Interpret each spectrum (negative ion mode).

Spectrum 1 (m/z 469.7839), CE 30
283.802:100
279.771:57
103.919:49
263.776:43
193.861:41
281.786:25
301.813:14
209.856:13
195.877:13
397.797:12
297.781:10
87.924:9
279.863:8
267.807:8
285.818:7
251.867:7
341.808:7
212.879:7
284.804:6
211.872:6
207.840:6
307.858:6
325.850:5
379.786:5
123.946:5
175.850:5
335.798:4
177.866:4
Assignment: Likely inorganic or metal-containing ion. Retention 912 s.

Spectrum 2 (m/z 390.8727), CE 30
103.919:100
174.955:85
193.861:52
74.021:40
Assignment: Likely inorganic or metal-containing ion. Retention 914 s.

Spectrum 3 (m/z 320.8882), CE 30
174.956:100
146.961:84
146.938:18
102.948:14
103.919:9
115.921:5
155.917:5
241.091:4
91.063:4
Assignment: Likely inorganic or metal-containing ion. Retention 967 s.

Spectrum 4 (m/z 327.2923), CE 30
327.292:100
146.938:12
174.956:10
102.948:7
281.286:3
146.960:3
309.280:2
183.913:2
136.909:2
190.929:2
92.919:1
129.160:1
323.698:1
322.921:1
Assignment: Tentative composition C20H39O3-. Retention 982 s.

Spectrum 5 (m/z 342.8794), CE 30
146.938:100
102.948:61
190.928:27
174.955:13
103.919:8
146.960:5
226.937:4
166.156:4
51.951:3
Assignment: Likely inorganic or metal-containing ion. Retention 914 s.

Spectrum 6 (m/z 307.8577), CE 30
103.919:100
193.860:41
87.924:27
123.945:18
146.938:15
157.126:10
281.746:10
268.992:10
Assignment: Likely inorganic or metal-containing ion. Retention 927 s.

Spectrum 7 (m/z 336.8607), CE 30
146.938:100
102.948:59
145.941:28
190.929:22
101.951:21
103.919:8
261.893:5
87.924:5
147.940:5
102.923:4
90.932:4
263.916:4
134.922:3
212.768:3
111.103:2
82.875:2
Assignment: Likely inorganic or metal-containing ion. Retention 943 s.

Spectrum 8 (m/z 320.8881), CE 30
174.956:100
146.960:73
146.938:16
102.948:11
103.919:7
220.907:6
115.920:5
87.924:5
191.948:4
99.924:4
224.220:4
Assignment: Likely inorganic or metal-containing ion. Retention 918 s.

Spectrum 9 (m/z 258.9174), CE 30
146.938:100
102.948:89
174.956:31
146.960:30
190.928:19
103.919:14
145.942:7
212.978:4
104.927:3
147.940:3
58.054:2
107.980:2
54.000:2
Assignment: Likely inorganic or metal-containing ion. Retention 873 s.

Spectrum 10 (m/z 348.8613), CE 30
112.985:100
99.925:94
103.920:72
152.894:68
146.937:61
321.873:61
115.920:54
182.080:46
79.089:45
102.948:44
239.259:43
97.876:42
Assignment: Likely inorganic or metal-containing ion. Retention 912 s.

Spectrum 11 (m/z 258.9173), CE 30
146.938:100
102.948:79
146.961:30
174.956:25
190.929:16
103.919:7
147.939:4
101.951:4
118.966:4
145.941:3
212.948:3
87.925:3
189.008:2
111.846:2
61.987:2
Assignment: Likely inorganic or metal-containing ion. Retention 991 s.

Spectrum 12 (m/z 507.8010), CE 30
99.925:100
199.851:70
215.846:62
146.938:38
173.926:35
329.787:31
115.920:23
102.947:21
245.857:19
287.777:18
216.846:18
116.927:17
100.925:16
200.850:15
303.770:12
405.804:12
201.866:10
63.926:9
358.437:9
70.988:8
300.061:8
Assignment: Likely inorganic or metal-containing ion. Retention 913 s.

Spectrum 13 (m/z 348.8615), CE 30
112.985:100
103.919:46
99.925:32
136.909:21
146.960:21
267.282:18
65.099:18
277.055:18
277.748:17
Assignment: Likely inorganic or metal-containing ion. The spectrum may be mixed. Retention 962 s.

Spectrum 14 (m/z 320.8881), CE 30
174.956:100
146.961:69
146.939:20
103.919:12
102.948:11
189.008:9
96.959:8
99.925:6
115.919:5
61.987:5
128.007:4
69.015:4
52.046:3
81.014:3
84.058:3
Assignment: Likely inorganic or metal-containing ion. Retention 868 s.

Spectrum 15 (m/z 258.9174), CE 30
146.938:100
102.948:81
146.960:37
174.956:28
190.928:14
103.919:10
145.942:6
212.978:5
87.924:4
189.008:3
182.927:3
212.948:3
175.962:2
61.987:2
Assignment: Likely inorganic or metal-containing ion. Retention 923 s.

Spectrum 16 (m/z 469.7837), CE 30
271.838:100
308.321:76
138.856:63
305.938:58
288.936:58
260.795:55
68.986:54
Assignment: Likely inorganic or metal-containing ion. Retention 1004 s.

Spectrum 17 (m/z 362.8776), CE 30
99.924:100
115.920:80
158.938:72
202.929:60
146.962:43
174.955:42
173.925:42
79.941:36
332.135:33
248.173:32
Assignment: Likely inorganic or metal-containing ion. Retention 914 s.

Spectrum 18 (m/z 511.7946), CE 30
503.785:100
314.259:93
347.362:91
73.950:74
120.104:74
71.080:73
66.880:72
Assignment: Likely inorganic or metal-containing ion. A better scan would help confirm this. Retention 885 s.

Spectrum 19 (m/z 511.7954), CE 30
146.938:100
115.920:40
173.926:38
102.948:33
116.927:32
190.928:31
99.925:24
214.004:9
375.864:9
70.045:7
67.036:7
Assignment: Likely inorganic or metal-containing ion. Retention 912 s.

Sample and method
Species named by the depositors: Reticulitermes speratus
Instrument: Q Exactive
This injection: tissue: King food; isolate: KF_MT548; organism: Reticulitermes speratus
